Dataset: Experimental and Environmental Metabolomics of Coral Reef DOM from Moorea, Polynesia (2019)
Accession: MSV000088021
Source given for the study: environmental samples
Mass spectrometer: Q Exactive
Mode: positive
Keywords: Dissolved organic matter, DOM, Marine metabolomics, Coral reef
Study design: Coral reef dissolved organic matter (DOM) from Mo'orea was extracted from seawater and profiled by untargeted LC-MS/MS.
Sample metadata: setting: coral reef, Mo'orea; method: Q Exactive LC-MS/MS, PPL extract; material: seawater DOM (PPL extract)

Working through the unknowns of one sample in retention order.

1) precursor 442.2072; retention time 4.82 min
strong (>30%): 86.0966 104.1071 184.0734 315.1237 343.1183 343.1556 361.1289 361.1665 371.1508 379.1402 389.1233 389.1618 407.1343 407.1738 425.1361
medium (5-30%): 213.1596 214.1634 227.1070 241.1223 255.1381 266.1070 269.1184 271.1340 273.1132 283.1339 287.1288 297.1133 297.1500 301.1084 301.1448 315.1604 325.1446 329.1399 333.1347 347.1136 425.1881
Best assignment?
Low-mass fragments fit 104.1071 C5H14NO+, 86.0966 C5H12N+. Possible markers: 104.1071 (choline). No confident formula. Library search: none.

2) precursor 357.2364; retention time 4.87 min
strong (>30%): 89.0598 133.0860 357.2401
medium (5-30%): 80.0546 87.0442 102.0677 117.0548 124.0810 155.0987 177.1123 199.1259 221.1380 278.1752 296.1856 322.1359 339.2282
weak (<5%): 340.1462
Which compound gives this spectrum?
Low-mass fragments fit 133.0860 C6H13O3+, 117.0548 C5H9O3+, 89.0598 C4H9O2+, 87.0442 C4H7O2+. Possible markers: 133.0860 (polyethylene glycol unit), 89.0598 (polyethylene glycol unit). No confident formula. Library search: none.

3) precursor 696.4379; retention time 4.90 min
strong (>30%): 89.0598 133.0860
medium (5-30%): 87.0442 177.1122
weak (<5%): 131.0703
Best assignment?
[M+NH4]+ of C30H62O16, probably HO-PEG15-OH, OCCOCCOCCOCCOCCOCCOCCOCCOCCOCCOCCOCCOCCOCCOCCO. Class: Organooxygen compounds. (p = 0.89).
Peaks:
  87.0442: C4H7O2+
  89.0598: C4H9O2+
  131.0703: C6H11O3+
  133.0860: C6H13O3+
  177.1122: C8H17O4+
Structure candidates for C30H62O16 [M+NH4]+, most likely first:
  HO-PEG15-OH, OCCOCCOCCOCCOCCOCCOCCOCCOCCOCCOCCOCCOCCOCCOCCO 89%
  none of these 11%

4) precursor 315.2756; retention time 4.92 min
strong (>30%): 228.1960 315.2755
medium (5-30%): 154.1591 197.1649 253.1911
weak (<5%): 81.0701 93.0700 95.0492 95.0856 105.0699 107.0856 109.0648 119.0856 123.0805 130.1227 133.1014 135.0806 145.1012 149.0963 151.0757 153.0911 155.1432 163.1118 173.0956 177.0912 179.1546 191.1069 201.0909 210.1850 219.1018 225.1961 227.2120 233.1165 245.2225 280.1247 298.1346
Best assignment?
Low-mass fragments fit 154.1591 C10H20N+, 130.1227 C7H16NO+, 109.0648 C7H9O+, 107.0856 C8H11+, 105.0699 C8H9+, 95.0856 C7H11+, 95.0492 C6H7O+, 93.0700 C7H9+, 81.0701 C6H9+. Ranked ion formulas (unconfirmed): C16H35N4O2+, score 0.25. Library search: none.

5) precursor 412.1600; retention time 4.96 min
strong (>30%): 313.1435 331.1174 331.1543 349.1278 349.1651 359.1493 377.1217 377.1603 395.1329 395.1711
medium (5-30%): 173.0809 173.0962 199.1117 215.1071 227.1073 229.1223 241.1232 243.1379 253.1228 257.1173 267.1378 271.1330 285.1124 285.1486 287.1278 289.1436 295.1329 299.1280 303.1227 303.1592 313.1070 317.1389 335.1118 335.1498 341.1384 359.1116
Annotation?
C19H26NO9+; most likely C19H22O9 as [M+NH4]+. No structure assigned. (p = 0.89).
Peaks:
  173.0809: C8H13O4+
  173.0962: C12H13O+
  199.1117: C14H15O+
  215.1071: C14H15O2+
  227.1073: C15H15O2+
  229.1223: C15H17O2+
  241.1232: C16H17O2+
  243.1379: C16H19O2+
  253.1228: C17H17O2+
  257.1173: C16H17O3+
  267.1378: C18H19O2+
  271.1330: C17H19O3+
  285.1124: C17H17O4+
  285.1486: C18H21O3+
  287.1278: C17H19O4+
  289.1436: C17H21O4+
  299.1280: C18H19O4+
  303.1227: C17H19O5+
  303.1592: C18H23O4+
  313.1070: C18H17O5+ loss of CH9NO4
  317.1389: C18H21O5+ loss of CH5NO4
  331.1174: C18H19O6+ loss of CH7NO3
  335.1118: C17H19O7+ loss of C2H7NO2
  335.1498: C18H23O6+ loss of CH3NO3
  349.1278: C18H21O7+ loss of CH5NO2
  395.1329: C19H23O9+ loss of NH3

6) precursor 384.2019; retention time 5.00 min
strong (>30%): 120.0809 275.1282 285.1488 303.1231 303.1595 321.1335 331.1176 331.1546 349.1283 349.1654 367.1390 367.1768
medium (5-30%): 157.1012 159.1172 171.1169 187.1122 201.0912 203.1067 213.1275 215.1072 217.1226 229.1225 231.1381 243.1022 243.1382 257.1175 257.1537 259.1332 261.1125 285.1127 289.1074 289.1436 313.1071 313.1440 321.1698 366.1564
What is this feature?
The ion is C19H30NO7+. (p = 1.00).
Peaks:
  157.1012: C12H13+
  159.1172: C12H15+
  171.1169: C13H15+
  187.1122: C13H15O+
  201.0912: C13H13O2+
  203.1067: C13H15O2+
  217.1226: C14H17O2+
  231.1381: C15H19O2+
  243.1382: C16H19O2+
  257.1175: C16H17O3+
  257.1537: C17H21O2+
  259.1332: C16H19O3+
  275.1282: C16H19O4+
  285.1127: C17H17O4+ loss of C2H13NO3
  285.1488: C18H21O3+ loss of CH9NO4
  289.1074: C16H17O5+ loss of C3H13NO2
  289.1436: C17H21O4+ loss of C2H9NO3
  303.1231: C17H19O5+ loss of C2H11NO2
  303.1595: C18H23O4+ loss of CH7NO3
  313.1440: C19H21O4+ loss of H9NO3
  321.1335: C17H21O6+ loss of C2H9NO
  321.1698: C18H25O5+ loss of CH5NO2
  331.1546: C19H23O5+ loss of 2 H2O + NH3
  349.1654: C19H25O6+ loss of H2O + NH3

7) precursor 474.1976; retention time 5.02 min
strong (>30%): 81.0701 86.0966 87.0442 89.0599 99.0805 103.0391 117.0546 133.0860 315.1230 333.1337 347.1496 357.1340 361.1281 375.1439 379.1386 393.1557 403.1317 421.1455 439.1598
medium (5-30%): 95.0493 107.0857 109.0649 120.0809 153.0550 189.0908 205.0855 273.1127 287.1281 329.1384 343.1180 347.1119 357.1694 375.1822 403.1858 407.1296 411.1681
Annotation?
The ion is C21H32NO11+. (p = 0.97).
Peaks:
  81.0701: C6H9+
  87.0442: C4H7O2+
  89.0599: C4H9O2+
  95.0493: C6H7O+
  99.0805: C6H11O+
  103.0391: C4H7O3+
  107.0857: C8H11+
  109.0649: C7H9O+
  117.0546: C5H9O3+
  133.0860: C6H13O3+
  153.0550: C8H9O3+
  189.0908: C12H13O2+
  205.0855: C12H13O3+
  315.1230: C18H19O5+
  329.1384: C19H21O5+
  333.1337: C18H21O6+
  343.1180: C19H19O6+
  347.1119: C18H19O7+
  347.1496: C19H23O6+
  357.1340: C20H21O6+
  361.1281: C19H21O7+
  375.1439: C20H23O7+ loss of CH9NO4
  379.1386: C19H23O8+ loss of C2H9NO3
  393.1557: C20H25O8+ loss of CH7NO3
  439.1598: C21H27O10+ loss of H2O + NH3

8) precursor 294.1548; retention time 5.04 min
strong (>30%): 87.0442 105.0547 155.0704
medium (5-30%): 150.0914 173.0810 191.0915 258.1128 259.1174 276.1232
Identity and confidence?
Tentatively 3R-[3R-(3R-Hydroxybutyryloxy)-butyryloxy)buteric acid, CC(O)CC(=O)OC(C)CC(=O)OC(C)CC(=O)O (C12H20O7, [M+NH4]+). Class: Carboxylic acids and derivatives. (p = 0.70).
Peaks:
  87.0442: C4H7O2+
  105.0547: C4H9O3+
  150.0914: C9H12NO+
  155.0704: C8H11O3+
  173.0810: C8H13O4+
  191.0915: C8H15O5+
  259.1174: C12H19O6+ loss of H2O + NH3
Structure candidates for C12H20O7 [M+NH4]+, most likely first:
  3R-[3R-(3R-Hydroxybutyryloxy)-butyryloxy)buteric acid, CC(O)CC(=O)OC(C)CC(=O)OC(C)CC(=O)O 70%
  none of these 30%

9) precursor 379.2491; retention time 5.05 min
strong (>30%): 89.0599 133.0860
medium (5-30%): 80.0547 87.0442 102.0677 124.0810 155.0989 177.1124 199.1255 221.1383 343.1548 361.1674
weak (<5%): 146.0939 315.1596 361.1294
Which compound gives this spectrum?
Tentative composition C22H35O5+. (p = 0.74).
Peaks:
  87.0442: C4H7O2+

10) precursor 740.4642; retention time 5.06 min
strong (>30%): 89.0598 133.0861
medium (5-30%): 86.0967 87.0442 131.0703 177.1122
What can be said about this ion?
[M+NH4]+ of C32H66O17, probably HO-PEG16-OH, OCCOCCOCCOCCOCCOCCOCCOCCOCCOCCOCCOCCOCCOCCOCCOCCO. Class: Organooxygen compounds. (p = 0.83).
Peaks:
  87.0442: C4H7O2+
  89.0598: C4H9O2+
  131.0703: C6H11O3+
  133.0861: C6H13O3+
  177.1122: C8H17O4+
Structure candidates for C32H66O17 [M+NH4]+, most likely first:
  HO-PEG16-OH, OCCOCCOCCOCCOCCOCCOCCOCCOCCOCCOCCOCCOCCOCCOCCOCCO 83%
  none of these 17%

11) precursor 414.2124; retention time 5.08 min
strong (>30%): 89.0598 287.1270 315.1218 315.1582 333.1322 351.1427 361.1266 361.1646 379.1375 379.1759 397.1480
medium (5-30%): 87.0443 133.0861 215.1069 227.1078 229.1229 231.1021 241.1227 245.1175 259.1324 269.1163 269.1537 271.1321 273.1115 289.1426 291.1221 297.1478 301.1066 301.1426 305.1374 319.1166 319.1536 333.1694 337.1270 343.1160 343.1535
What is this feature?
C20H32NO8+; most likely C20H28O8 as [M+NH4]+. No structure assigned.

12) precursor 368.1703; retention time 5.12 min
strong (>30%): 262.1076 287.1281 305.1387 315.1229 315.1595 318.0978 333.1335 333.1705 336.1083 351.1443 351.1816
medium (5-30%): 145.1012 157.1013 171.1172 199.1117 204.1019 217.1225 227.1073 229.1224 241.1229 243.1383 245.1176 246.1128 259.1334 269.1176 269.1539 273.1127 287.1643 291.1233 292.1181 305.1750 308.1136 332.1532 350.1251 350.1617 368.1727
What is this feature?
The ion is C18H26NO7+. (p = 1.00).
Peaks:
  145.1012: C11H13+
  157.1013: C12H13+
  171.1172: C13H15+
  199.1117: C14H15O+
  204.1019: C12H14NO2+
  217.1225: C14H17O2+
  227.1073: C15H15O2+
  229.1224: C15H17O2+
  241.1229: C16H17O2+
  243.1383: C16H19O2+
  245.1176: C15H17O3+
  246.1128: C14H16NO3+
  259.1334: C16H19O3+
  262.1076: C14H16NO4+
  269.1176: C17H17O3+ loss of CH9NO4
  273.1127: C16H17O4+ loss of C2H9NO3
  287.1281: C17H19O4+ loss of CH7NO3
  291.1233: C16H19O5+ loss of C2H7NO2
  292.1181: C15H18NO5+ loss of C3H8O2
  305.1387: C17H21O5+ loss of CH5NO2
  308.1136: C15H18NO6+ loss of C3H8O
  315.1229: C18H19O5+ loss of 2 H2O + NH3
  333.1335: C18H21O6+ loss of H2O + NH3
  351.1443: C18H23O7+ loss of NH3
  368.1727: C18H26NO7+ (precursor)

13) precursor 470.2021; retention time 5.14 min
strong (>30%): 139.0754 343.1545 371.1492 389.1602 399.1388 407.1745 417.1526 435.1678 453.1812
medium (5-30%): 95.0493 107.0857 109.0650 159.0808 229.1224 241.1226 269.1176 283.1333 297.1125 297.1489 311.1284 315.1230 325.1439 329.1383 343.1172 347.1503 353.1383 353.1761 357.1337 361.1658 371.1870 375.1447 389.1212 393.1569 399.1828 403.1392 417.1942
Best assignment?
C22H32NO10+; most likely C22H28O10 as [M+NH4]+. No structure assigned. (p = 0.94).
Peaks:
  95.0493: C6H7O+
  107.0857: C8H11+
  109.0650: C7H9O+
  139.0754: C8H11O2+
  159.0808: C11H11O+
  229.1224: C15H17O2+
  241.1226: C16H17O2+
  297.1489: C19H21O3+
  311.1284: C19H19O4+
  325.1439: C20H21O4+
  329.1383: C19H21O5+
  343.1172: C19H19O6+
  343.1545: C20H23O5+
  353.1383: C21H21O5+
  357.1337: C20H21O6+
  361.1658: C20H25O6+
  371.1492: C21H23O6+ loss of CH9NO4
  375.1447: C20H23O7+ loss of C2H9NO3
  389.1602: C21H25O7+ loss of CH7NO3
  403.1392: C21H23O8+ loss of CH9NO2

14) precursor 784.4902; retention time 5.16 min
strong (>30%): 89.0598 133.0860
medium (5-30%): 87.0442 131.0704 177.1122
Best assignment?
[M+NH4]+ of C34H70O18, probably HO-PEG17-OH, OCCOCCOCCOCCOCCOCCOCCOCCOCCOCCOCCOCCOCCOCCOCCOCCOCCO. Class: Organooxygen compounds. (p = 0.87).
Peaks:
  87.0442: C4H7O2+
  89.0598: C4H9O2+
  131.0704: C6H11O3+
  133.0860: C6H13O3+
  177.1122: C8H17O4+
Structure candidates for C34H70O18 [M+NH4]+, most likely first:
  HO-PEG17-OH, OCCOCCOCCOCCOCCOCCOCCOCCOCCOCCOCCOCCOCCOCCOCCOCCOCCO 87%
  none of these 13%

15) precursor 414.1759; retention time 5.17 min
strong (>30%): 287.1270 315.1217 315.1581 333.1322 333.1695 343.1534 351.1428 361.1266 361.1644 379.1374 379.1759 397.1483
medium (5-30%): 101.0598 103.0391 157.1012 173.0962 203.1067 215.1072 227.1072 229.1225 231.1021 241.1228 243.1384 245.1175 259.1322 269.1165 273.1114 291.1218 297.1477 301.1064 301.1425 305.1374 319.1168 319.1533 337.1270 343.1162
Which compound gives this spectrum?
C19H28NO9+; most likely C19H24O9 as [M+NH4]+. No structure assigned.

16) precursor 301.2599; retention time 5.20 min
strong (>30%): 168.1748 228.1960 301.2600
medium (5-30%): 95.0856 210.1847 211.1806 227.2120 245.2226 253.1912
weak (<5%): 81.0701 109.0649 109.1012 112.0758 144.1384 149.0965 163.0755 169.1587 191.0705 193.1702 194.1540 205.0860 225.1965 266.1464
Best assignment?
Low-mass fragments fit 168.1748 C11H22N+, 144.1384 C8H18NO+, 112.0758 C6H10NO+, 109.1012 C8H13+, 95.0856 C7H11+, 81.0701 C6H9+. Ranked ion formulas (unconfirmed): C15H33N4O2+, score 0.24. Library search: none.
